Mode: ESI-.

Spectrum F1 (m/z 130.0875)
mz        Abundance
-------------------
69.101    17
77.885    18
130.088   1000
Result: Ion formula C6H12NO2-; adduct and structure open. This scan alone may not settle the call. Observed at 567 s. Energy setting: 40.

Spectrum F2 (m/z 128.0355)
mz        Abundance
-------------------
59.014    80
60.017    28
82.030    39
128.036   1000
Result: Ion formula probably C5H6NO3-. Observed at 570 s. Energy setting: 40.
Assigned peaks: 59.014: C2H3O2- (loss of C3H3NO); 82.030: C4H4NO- (loss of CH2O2); 128.036: C5H6NO3- precursor

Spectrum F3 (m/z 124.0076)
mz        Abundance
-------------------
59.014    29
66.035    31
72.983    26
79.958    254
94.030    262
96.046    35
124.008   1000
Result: Ion formula C2H6NO3S-; adduct and structure open. The spectrum may be mixed. Observed at 570 s. Energy setting: 40.

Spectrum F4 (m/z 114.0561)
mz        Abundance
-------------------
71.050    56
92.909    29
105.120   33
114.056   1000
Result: Ion formula C5H8NO2-; adduct and structure open. Observed at 577 s. Energy setting: 40.

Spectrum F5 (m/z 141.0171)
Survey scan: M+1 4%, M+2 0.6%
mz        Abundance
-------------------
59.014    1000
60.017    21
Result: Ion formula probably C4H6NaO4-. This ion alone may not settle the call. Observed at 577 s. Energy setting: 40.
Assigned peaks: 59.014: C2H3O2- (loss of C2H3NaO2)

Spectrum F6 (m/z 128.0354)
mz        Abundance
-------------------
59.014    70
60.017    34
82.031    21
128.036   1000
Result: Ion formula probably C5H6NO3-. The spectrum may be mixed. Observed at 582 s. Energy setting: 40.
Assigned peaks: 59.014: C2H3O2- (loss of C3H3NO); 82.031: C4H4NO- (loss of CH2O2); 128.036: C5H6NO3- precursor

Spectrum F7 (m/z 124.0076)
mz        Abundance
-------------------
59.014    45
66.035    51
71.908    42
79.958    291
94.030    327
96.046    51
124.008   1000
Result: Ion formula C2H6NO3S-; adduct and structure open. The spectrum may be mixed. Observed at 593 s. Energy setting: 40.

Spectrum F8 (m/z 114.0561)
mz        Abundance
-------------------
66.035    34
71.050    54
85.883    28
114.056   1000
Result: Ion C5H8NO2-, likely [M-H]- of C5H9NO2; structure open. Observed at 600 s. Energy setting: 40.
Assigned peaks: 66.035: C4H4N- (loss of CH4O2); 71.050: C4H7O- (loss of HNCO); 114.056: C5H8NO2- precursor

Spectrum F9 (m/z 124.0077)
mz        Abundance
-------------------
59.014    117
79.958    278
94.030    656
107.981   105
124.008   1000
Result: Ion formula C2H6NO3S-; adduct and structure open. The spectrum may be mixed. Observed at 604 s. Energy setting: 40.

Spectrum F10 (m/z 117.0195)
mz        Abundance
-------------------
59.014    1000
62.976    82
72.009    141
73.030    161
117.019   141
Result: Ion C4H5O4-, likely [M-H]- of C4H6O4; structure open. The spectrum may be mixed. Observed at 614 s. Energy setting: 40.
Ranked candidates for C4H6O4 [M-H]-: 3-hydroxyoxetane-3-carboxylic acid, O=C(O)C1(O)COC1 14%; 5,5-dihydroxyoxolan-2-one, O=C1CCC(O)(O)O1 9%; 4,5-dihydroxyoxolan-2-one, O=C1CC(O)C(O)O1 8%; 2-acetyloxyacetic acid, CC(=O)OCC(=O)O 3%; none of these 66%
Assigned peaks: 59.014: C2H3O2- (loss of C2H2O2); 73.030: C3H5O2- (loss of CO2); 117.019: C4H5O4- precursor

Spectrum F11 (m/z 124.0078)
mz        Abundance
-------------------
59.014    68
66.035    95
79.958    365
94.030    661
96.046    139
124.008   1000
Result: Ion formula C2H6NO3S-; adduct and structure open. Observed at 616 s. Energy setting: 40.

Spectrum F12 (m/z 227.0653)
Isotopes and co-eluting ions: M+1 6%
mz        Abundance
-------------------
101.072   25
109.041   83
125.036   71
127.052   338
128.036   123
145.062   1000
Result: By mass alone: 128.036 C5H6NO3-, 127.052 C5H7N2O2-. Observed at 619 s. Energy setting: 40.

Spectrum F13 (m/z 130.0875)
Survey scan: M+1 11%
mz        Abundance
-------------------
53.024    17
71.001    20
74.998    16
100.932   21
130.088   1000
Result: Ion formula C6H12NO2-; adduct and structure open. Observed at 624 s. Energy setting: 40.

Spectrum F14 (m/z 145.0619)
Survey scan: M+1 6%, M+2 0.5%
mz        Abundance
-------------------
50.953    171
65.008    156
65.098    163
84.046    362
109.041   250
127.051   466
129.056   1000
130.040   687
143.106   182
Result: Ion formula C5H9N2O3-; adduct and structure open. Observed at 627 s. Energy setting: 40.

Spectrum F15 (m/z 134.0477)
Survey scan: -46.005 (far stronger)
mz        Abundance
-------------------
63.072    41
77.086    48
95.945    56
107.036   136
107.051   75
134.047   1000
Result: Ion formula C5H4N5-; adduct and structure open. Observed at 632 s. Energy setting: 40.

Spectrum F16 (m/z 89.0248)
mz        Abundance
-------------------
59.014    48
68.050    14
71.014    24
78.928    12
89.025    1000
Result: Ion C3H5O3-, likely [M-H]- of C3H6O3; structure open. Observed at 635 s. Energy setting: 40.
Ranked candidates for C3H6O3 [M-H]-: Dihydroxyacetone, O=C(CO)CO 34%; 3-hydroxypropionic acid, O=C(O)CCO 11%; 2-(hydroxymethyl)oxiran-2-ol, OCC1(O)CO1 6%; cyclopropane-1,1,2-triol, OC1CC1(O)O 6%; none of these 43%
Assigned peaks: 59.014: C2H3O2- (loss of CH2O); 71.014: C3H3O2- (loss of H2O); 89.025: C3H5O3- precursor

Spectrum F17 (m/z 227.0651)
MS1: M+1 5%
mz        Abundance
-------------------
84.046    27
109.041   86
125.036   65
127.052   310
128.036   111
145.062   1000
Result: By mass alone: 128.036 C5H6NO3-, 127.052 C5H7N2O2-. Observed at 642 s. Energy setting: 40.

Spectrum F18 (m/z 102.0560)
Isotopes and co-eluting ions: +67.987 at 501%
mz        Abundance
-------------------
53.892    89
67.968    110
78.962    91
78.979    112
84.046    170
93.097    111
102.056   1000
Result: Ion C4H8NO2-, likely [M-H]- of C4H9NO2; structure open. Observed at 645 s. Energy setting: 40.

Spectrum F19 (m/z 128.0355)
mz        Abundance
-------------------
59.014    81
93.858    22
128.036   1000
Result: Ion formula C5H6NO3-; adduct and structure open. This scan alone may not settle the call. The spectrum may be mixed. Observed at 650 s. Energy setting: 40.
Assigned peaks: 59.014: C2H3O2- (loss of C3H3NO); 128.036: C5H6NO3- precursor

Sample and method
Organism: Mus musculus
MS platform: Thermo Q Exactive Plus Orbitrap
Preparation in this study: BMDMs extracted with cold 80:20 methanol/water; HILIC XBridge Amide column, pH 9 ammonium acetate/hydroxide and acetonitrile gradient; Q Exactive, positive/negative polarity switching, data-dependent MS2.
Material: bone marrow-derived macrophages
Time: 16 hours
Treatment: IL-4
Genotype: wild type
Dose: 20 ng/mL
Dataset: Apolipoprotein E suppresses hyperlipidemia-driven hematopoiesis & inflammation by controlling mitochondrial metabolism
